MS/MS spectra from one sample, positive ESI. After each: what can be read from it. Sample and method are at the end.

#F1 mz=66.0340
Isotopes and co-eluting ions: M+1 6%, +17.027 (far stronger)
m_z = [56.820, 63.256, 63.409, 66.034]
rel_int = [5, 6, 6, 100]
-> Ion formula probably C4H4N+. This ion alone may not settle the call. Elutes at 43 s. Collision energy 53.

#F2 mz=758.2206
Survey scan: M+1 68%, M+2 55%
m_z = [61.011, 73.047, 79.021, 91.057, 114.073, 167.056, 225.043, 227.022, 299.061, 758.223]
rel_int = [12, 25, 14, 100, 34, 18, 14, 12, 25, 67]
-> Fragments with one fitting formula: 167.056 C6H7N4O2+. Elutes at 53 s. Collision energy 53.

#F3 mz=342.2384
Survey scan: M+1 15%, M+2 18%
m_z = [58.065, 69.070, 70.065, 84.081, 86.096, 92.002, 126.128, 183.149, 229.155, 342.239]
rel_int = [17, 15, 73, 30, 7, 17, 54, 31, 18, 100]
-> Tentative formulas, best first: C17H32N3O4+ (score 0.71, explains 79%). Top candidate: [M+H]+ of C17H31N3O4. Under C17H32N3O4+: fragments: 229.155 C11H21N2O3+, 183.149 C10H19N2O+, 126.128 C8H16N+, 86.096 C5H12N+, 84.081 C5H10N+, 70.065 C4H8N+, 69.070 C5H9+, 58.065 C3H8N+. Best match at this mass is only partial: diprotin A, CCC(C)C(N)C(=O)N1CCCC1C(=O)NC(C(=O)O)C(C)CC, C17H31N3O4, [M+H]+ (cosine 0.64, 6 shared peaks). Elutes at 66 s. Collision energy 53.

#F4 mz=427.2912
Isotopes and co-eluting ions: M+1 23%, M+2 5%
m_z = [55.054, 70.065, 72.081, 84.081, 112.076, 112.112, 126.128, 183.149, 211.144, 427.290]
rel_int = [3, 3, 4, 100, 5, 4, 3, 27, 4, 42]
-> Tentative formulas, best first: C21H39N4O5+ (score 0.66, explains 94%). Top candidate: [M+H]+ of C21H38N4O5. Under C21H39N4O5+: main product ions: 211.144 C11H19N2O2+, 183.149 C10H19N2O+, 112.076 C6H10NO+, 84.081 C5H10N+. Elutes at 67 s. Collision energy 53.

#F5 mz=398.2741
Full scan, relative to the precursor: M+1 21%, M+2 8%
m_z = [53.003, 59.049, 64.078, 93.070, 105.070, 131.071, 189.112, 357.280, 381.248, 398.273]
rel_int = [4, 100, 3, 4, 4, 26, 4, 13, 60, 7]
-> Likely formula C18H36O8 ([M+NH4]+, ion C18H40NO8+). Estimated probability 0.78. Elutes at 76 s. Collision energy 53.
Peaks:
- 53.003 = C3HO+
- 59.049 = C3H7O+
- 93.070 = C7H9+
- 105.070 = C8H9+
- 131.071 = C6H11O3+
- 189.112 = C9H17O4+
- 381.248 = C18H37O8+
- 398.273 = C18H40NO8+ precursor

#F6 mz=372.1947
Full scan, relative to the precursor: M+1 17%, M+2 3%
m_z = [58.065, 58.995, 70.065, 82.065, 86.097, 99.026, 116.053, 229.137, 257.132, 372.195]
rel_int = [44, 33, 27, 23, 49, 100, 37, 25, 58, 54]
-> Tentative formulas, best first: C17H30N3O4S+ (score 0.84, explains 100%). Top candidate: [M+H]+ of C17H29N3O4S. Under C17H30N3O4S+: main product ions: 257.132 C12H21N2O2S+, 229.137 C11H21N2OS+, 116.053 C5H10NS+, 99.026 C5H7S+, 86.097 C5H12N+, 82.065 C5H8N+, 70.065 C4H8N+, 58.995 C2H3S+, 58.065 C3H8N+. Elutes at 79 s. Collision energy 53.

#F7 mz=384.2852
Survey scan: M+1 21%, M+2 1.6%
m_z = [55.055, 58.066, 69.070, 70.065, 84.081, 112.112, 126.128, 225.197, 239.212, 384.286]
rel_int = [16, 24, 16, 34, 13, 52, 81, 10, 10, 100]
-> Tentative formulas, best first: C20H38N3O4+ (score 0.75, explains 97%). Top candidate: [M+H]+ of C20H37N3O4. Under C20H38N3O4+: peaks explained: 239.212 C14H27N2O+, 225.197 C13H25N2O+, 126.128 C8H16N+, 112.112 C7H14N+, 84.081 C5H10N+, 70.065 C4H8N+, 69.070 C5H9+, 58.066 C3H8N+, 55.055 C4H7+. Elutes at 80 s. Collision energy 53.

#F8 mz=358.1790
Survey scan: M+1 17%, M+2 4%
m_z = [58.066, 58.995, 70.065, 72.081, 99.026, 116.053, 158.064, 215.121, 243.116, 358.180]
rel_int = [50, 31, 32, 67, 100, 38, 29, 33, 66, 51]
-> Tentative formulas, best first: C16H28N3O4S+ (score 0.54, explains 100%). Top candidate: [M+H]+ of C16H27N3O4S. Under C16H28N3O4S+: peaks explained: 243.116 C11H19N2O2S+, 215.121 C10H19N2OS+, 158.064 C7H12NOS+, 116.053 C5H10NS+, 99.026 C5H7S+, 72.081 C4H10N+, 70.065 C4H8N+, 58.995 C2H3S+, 58.066 C3H8N+. Elutes at 80 s. Collision energy 53.

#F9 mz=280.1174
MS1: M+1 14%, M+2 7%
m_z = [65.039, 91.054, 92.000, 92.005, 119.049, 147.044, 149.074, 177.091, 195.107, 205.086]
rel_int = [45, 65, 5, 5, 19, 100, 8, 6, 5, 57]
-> Precursor loses C2H5NO2 to 205.086. Tentative formulas, best first: C14H18NO5+ (score 0.55, explains 66%). Top candidate: [M+H]+ of C14H17NO5. Under C14H18NO5+: assigned ions: 205.086 C12H13O3+, 177.091 C11H13O2+, 147.044 C9H7O2+, 119.049 C8H7O+, 91.054 C7H7+, 65.039 C5H5+. Elutes at 83 s. Collision energy 53.

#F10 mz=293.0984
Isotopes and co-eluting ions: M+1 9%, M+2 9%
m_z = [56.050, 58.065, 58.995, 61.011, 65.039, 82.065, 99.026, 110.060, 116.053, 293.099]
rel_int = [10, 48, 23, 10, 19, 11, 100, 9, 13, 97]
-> Ion formula probably C11H21N2O3S2+. Estimated probability 0.56. Elutes at 86 s. Collision energy 53.
Peaks:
- 56.050 = C3H6N+
- 58.065 = C3H8N+
- 58.995 = C2H3S+
- 61.011 = C2H5S+
- 65.039 = C5H5+
- 82.065 = C5H8N+
- 99.026 = C5H7S+
- 110.060 = C6H8NO+
- 116.053 = C5H10NS+
- 293.099 = C11H21N2O3S2+ precursor
Structure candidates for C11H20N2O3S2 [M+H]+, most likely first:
- CSCCC(NC(=O)C1CSC(C)(C)N1)C(=O)O (in silico), p=0.16
- something else, p=0.84

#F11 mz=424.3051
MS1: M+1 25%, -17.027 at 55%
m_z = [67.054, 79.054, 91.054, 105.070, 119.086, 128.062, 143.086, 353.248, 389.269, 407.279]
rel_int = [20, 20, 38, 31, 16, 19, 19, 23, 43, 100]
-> Likely formula C24H38O5 ([M+NH4]+, ion C24H42NO5+). Estimated probability 0.78. Elutes at 86 s. Collision energy 53.
Peaks:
- 67.054 = C5H7+
- 79.054 = C6H7+
- 91.054 = C7H7+
- 105.070 = C8H9+
- 119.086 = C9H11+
- 128.062 = C10H8+•
- 143.086 = C11H11+
- 353.248 = C24H33O2+
- 389.269 = C24H37O4+
- 407.279 = C24H39O5+
Structure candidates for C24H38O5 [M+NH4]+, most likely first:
- 7-Ketodeoxycholic acid, CC(CCC(=O)O)C1CCC2C3C(=O)CC4CC(O)CCC4(C)C3CC(O)C12C, p=0.14
- something else, p=0.86

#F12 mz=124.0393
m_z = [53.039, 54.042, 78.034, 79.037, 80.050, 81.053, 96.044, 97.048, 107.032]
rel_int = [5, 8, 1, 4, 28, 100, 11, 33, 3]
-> Composition C6H6NO2+; not identified further. The spectrum may be mixed. Elutes at 90 s. Collision energy 53.

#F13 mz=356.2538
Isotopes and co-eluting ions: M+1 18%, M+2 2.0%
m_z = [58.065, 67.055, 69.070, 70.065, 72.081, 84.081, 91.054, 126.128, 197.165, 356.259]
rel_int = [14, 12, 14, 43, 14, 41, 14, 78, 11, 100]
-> Tentative formulas, best first: C18H34N3O4+ (score 0.58, explains 94%). Top candidate: [M+H]+ of C18H33N3O4. Under C18H34N3O4+: fragment formulas: 197.165 C11H21N2O+, 126.128 C8H16N+, 91.054 C7H7+, 84.081 C5H10N+, 72.081 C4H10N+, 70.065 C4H8N+, 69.070 C5H9+, 67.055 C5H7+, 58.065 C3H8N+. Elutes at 90 s. Collision energy 53.

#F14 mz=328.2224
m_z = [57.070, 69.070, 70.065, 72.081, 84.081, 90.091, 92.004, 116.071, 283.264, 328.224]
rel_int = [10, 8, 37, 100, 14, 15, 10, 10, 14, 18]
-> Ion formula probably C16H30N3O4+. Estimated probability 0.52. The spectrum may be mixed. Elutes at 99 s. Collision energy 53.
Peaks:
- 57.070 = C4H9+
- 69.070 = C5H9+
- 70.065 = C4H8N+
- 72.081 = C4H10N+
- 84.081 = C5H10N+
- 90.091 = C4H12NO+
- 116.071 = C5H10NO2+
- 328.224 = C16H30N3O4+ precursor

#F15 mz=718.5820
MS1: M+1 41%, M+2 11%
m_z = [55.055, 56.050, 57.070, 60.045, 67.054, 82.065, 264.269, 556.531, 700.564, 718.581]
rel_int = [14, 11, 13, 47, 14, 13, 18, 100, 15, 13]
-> Probably HexCer 34:0;O3, C40H79NO9, as [M+H]+. Estimated probability 0.85. Elutes at 103 s. Collision energy 53.
Peaks:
- 55.055 = C4H7+
- 56.050 = C3H6N+
- 57.070 = C4H9+
- 60.045 = C2H6NO+
- 67.054 = C5H7+
- 82.065 = C5H8N+
- 264.269 = C18H34N+
- 556.531 = C34H70NO4+
- 718.581 = C40H80NO9+ precursor

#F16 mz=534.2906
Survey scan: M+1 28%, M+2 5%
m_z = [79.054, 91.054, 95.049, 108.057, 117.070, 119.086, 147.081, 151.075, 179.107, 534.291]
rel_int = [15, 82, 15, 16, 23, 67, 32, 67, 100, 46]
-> Tentative formulas, best first: C25H44NO11+ (score 0.89, explains 92%). Under C25H44NO11+: fragment formulas: 179.107 C11H15O2+, 151.075 C9H11O2+, 147.081 C10H11O+, 119.086 C9H11+, 117.070 C9H9+, 95.049 C6H7O+, 91.054 C7H7+, 79.054 C6H7+. Elutes at 109 s. Collision energy 53.

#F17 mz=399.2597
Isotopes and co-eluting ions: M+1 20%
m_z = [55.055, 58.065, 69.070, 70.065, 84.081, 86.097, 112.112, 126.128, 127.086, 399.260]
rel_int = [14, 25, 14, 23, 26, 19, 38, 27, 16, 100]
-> Tentative formulas, best first: C19H35N4O5+ (score 0.52, explains 97%). Top candidate: [M+H]+ of C19H34N4O5. Under C19H35N4O5+: fragment formulas: 127.086 C6H11N2O+, 126.128 C8H16N+, 112.112 C7H14N+, 86.097 C5H12N+, 84.081 C5H10N+, 70.065 C4H8N+, 69.070 C5H9+, 58.065 C3H8N+, 55.055 C4H7+. Elutes at 109 s. Collision energy 53.

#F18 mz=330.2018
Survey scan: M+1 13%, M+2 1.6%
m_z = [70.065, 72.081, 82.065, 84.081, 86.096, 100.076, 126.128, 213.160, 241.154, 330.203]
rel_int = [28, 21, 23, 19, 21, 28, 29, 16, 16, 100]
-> Fragments with one fitting formula: 126.128 C8H16N+, 100.076 C5H10NO+, 86.096 C5H12N+, 84.081 C5H10N+, 82.065 C5H8N+, 72.081 C4H10N+, 70.065 C4H8N+. Tentative formulas, best first: C15H28N3O5+ (score 0.46, explains 100%). Elutes at 112 s. Collision energy 53.

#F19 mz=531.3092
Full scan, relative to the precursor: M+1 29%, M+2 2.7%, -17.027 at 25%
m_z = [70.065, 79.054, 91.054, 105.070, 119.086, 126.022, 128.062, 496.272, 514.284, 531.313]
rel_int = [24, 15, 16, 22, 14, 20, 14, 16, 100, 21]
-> Precursor loses NH3 to 514.284, H2O + NH3 to 496.272. Tentative formulas, best first: C26H47N2O7S+ (score 0.80, explains 92%). Under C26H47N2O7S+: peaks explained: 514.284 C26H44NO7S+, 496.272 C26H42NO6S+, 126.022 C2H8NO3S+, 119.086 C9H11+, 105.070 C8H9+, 91.054 C7H7+, 79.054 C6H7+, 70.065 C4H8N+. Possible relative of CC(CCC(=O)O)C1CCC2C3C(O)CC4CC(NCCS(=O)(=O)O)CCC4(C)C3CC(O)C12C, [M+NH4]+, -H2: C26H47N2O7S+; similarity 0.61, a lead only. Elutes at 113 s. Collision energy 53.

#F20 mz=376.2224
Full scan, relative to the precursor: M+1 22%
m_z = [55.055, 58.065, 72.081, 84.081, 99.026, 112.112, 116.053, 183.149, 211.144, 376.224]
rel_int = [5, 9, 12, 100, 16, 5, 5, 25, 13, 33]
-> Fragments with one fitting formula: 112.112 C7H14N+, 84.081 C5H10N+, 72.081 C4H10N+, 58.065 C3H8N+, 55.055 C4H7+. Tentative formulas, best first: C20H30N3O4+ (score 0.11, explains 82%). Elutes at 116 s. Collision energy 53.

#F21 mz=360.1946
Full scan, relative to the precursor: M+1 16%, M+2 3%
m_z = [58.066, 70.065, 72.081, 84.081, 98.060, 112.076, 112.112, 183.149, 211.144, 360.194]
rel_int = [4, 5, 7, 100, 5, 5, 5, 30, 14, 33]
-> Tentative formulas, best first: C16H30N3O4S+ (score 0.54, explains 100%). Top candidate: [M+H]+ of C16H29N3O4S. Under C16H30N3O4S+: fragments: 211.144 C11H19N2O2+, 183.149 C10H19N2O+, 112.112 C7H14N+, 112.076 C6H10NO+, 98.060 C5H8NO+, 84.081 C5H10N+, 72.081 C4H10N+, 70.065 C4H8N+, 58.066 C3H8N+. Elutes at 116 s. Collision energy 53.

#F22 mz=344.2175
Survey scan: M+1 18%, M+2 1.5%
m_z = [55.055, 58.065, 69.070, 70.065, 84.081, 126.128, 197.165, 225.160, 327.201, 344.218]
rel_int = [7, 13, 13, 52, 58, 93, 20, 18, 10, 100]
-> Ion formula probably C16H30N3O5+. This ion alone may not settle the call. Estimated probability 0.79. Elutes at 122 s. Collision energy 53.
Peaks:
- 55.055 = C4H7+
- 58.065 = C3H8N+
- 69.070 = C5H9+
- 70.065 = C4H8N+
- 84.081 = C5H10N+
- 126.128 = C8H16N+
- 197.165 = C11H21N2O+
- 225.160 = C12H21N2O2+
- 344.218 = C16H30N3O5+ precursor

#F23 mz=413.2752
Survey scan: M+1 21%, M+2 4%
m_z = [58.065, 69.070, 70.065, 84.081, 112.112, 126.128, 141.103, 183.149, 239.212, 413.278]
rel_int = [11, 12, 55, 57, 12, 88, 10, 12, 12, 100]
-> Fragments with one fitting formula: 126.128 C8H16N+, 112.112 C7H14N+, 84.081 C5H10N+, 70.065 C4H8N+, 69.070 C5H9+, 58.065 C3H8N+. Tentative formulas, best first: C20H37N4O5+ (score 0.34, explains 82%). Elutes at 125 s. Collision energy 53.

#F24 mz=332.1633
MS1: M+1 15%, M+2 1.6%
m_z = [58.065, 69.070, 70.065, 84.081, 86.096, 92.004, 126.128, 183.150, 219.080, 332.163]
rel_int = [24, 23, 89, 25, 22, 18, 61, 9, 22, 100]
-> Fragments with one fitting formula: 126.128 C8H16N+, 86.096 C5H12N+, 84.081 C5H10N+, 70.065 C4H8N+, 69.070 C5H9+, 58.065 C3H8N+. Tentative formulas, best first: C14H26N3O4S+ (score 0.45, explains 75%). Elutes at 125 s. Collision energy 53.

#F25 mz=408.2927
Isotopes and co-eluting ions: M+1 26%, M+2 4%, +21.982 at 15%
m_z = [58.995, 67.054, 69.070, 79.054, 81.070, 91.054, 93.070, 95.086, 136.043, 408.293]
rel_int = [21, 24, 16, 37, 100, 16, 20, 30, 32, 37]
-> Likely formula C24H41NO2S ([M+H]+, ion C24H42NO2S+). Class: Prenol lipids. Estimated probability 0.90. Elutes at 128 s. Collision energy 53.
Peaks:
- 58.995 = C2H3S+
- 67.054 = C5H7+
- 69.070 = C5H9+
- 79.054 = C6H7+
- 81.070 = C6H9+
- 91.054 = C7H7+
- 93.070 = C7H9+
- 95.086 = C7H11+
- 136.043 = C4H10NO2S+
- 408.293 = C24H42NO2S+ precursor
Structure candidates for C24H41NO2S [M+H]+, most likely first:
- COC(=O)C(N)CSCC=C(C)CCC=C(C)CCC=C(C)CCC=C(C)C, p=0.35
- COC(=O)C(CS)NCC=C(C)CCC=C(C)CCC=C(C)CCC=C(C)C, p=0.04
- COC(=O)C(N)CSC(C=C(C)CCC=C(C)C)CC=C(C)CCC=C(C)C, p=0.03
- something else, p=0.58

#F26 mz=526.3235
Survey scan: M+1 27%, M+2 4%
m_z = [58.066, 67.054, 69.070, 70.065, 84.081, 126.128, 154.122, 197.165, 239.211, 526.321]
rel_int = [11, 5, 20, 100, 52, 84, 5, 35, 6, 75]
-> Fragments with one fitting formula: 126.128 C8H16N+, 84.081 C5H10N+, 70.065 C4H8N+, 69.070 C5H9+, 58.066 C3H8N+. Elutes at 132 s. Collision energy 53.

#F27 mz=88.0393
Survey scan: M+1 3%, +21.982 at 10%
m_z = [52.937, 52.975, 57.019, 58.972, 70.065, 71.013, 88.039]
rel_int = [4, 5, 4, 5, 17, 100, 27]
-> Composition C3H6NO2+; not identified further. This scan alone may not settle the call. Estimated probability 0.98. Elutes at 135 s. Collision energy 53.
Peaks:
- 71.013 = C3H3O2+
- 88.039 = C3H6NO2+ precursor

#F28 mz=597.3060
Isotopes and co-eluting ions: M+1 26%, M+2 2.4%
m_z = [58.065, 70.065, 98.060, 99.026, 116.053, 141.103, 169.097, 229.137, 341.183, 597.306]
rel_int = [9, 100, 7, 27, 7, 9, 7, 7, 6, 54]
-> Fragments with one fitting formula: 169.097 C8H13N2O2+, 141.103 C7H13N2O+, 98.060 C5H8NO+, 70.065 C4H8N+, 58.065 C3H8N+. Tentative formulas, best first: C27H45N6O7S+ (score 0.18, explains 90%); C33H43F2N4O2S+ (score 0.15, explains 93%). Elutes at 135 s. Collision energy 53.

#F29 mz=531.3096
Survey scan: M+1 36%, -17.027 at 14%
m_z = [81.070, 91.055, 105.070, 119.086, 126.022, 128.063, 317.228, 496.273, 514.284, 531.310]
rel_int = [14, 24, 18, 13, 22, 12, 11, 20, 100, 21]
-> Ion formula probably C26H47N2O7S+. This spectrum alone may not be enough to confirm it. Estimated probability 0.84. Elutes at 135 s. Collision energy 53.
Peaks:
- 81.070 = C6H9+
- 91.055 = C7H7+
- 105.070 = C8H9+
- 119.086 = C9H11+
- 126.022 = C2H8NO3S+
- 128.063 = C10H8+•
- 496.273 = C26H42NO6S+
- 514.284 = C26H44NO7S+
- 531.310 = C26H47N2O7S+ precursor
Structure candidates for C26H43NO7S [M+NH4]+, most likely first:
- CC(CCC(=O)NCCS(=O)(=O)O)C1CCC2C3C(=O)C(O)C4CC(O)CCC4(C)C3CCC12C (in silico), p=0.10
- 7-oxo-taurodeoxycholate, CC(CCC(=O)NCCS(=O)(=O)O)C1CCC2C3C(=O)CC4CC(O)CCC4(C)C3CC(O)C12C, p=0.10
- something else, p=0.80

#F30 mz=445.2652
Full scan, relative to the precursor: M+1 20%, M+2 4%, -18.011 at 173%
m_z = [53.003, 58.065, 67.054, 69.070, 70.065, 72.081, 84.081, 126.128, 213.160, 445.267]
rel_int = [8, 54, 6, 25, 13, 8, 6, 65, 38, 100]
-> Fragments with one fitting formula: 126.128 C8H16N+, 84.081 C5H10N+, 72.081 C4H10N+, 70.065 C4H8N+, 69.070 C5H9+, 67.054 C5H7+, 58.065 C3H8N+. Tentative formulas, best first: C20H37N4O7+ (score 0.21, explains 84%). Elutes at 145 s. Collision energy 53.

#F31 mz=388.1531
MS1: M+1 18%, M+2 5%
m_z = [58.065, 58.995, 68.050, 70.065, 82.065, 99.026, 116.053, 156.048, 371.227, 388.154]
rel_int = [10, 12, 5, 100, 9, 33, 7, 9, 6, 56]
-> Fragments with one fitting formula: 82.065 C5H8N+, 70.065 C4H8N+, 68.050 C4H6N+, 58.065 C3H8N+. Tentative formulas, best first: C16H26N3O6S+ (score 0.22, explains 87%). Elutes at 148 s. Collision energy 53.

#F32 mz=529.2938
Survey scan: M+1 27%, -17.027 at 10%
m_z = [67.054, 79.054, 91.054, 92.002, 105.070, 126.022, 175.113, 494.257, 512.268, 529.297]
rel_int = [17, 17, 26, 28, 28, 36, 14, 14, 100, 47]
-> Ion formula probably C26H45N2O7S+. This spectrum alone may not be enough to confirm it. Estimated probability 0.80. Elutes at 151 s. Collision energy 53.
Peaks:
- 67.054 = C5H7+
- 79.054 = C6H7+
- 91.054 = C7H7+
- 105.070 = C8H9+
- 126.022 = C2H8NO3S+
- 175.113 = C12H15O+
- 494.257 = C26H40NO6S+
- 512.268 = C26H42NO7S+
- 529.297 = C26H45N2O7S+ precursor

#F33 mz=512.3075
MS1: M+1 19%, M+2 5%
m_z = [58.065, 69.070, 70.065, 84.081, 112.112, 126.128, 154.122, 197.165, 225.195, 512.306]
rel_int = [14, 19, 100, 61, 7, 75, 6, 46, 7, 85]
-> Fragments with one fitting formula: 126.128 C8H16N+, 112.112 C7H14N+, 84.081 C5H10N+, 70.065 C4H8N+, 69.070 C5H9+, 58.065 C3H8N+. Elutes at 158 s. Collision energy 53.

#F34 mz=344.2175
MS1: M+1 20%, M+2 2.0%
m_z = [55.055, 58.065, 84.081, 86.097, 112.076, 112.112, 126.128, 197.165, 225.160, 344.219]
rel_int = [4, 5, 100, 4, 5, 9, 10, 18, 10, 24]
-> Tentative formulas, best first: C16H30N3O5+ (score 0.88, explains 82%). Top candidate: [M+H]+ of C16H29N3O5. Under C16H30N3O5+: peaks explained: 225.160 C12H21N2O2+, 197.165 C11H21N2O+, 126.128 C8H16N+, 112.112 C7H14N+, 112.076 C6H10NO+, 86.097 C5H12N+, 84.081 C5H10N+, 58.065 C3H8N+. Elutes at 158 s. Collision energy 53.

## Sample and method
Source: Mus musculus
MS platform: Thermo Q Exactive Orbitrap
Study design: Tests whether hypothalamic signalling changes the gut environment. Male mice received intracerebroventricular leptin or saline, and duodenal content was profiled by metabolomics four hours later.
Sample: dose: 3 µg per mouse; treatment: intracerebroventricular leptin; material: duodenum intestinal content; time: 4 h after injection; treatment group: Leptin
Study: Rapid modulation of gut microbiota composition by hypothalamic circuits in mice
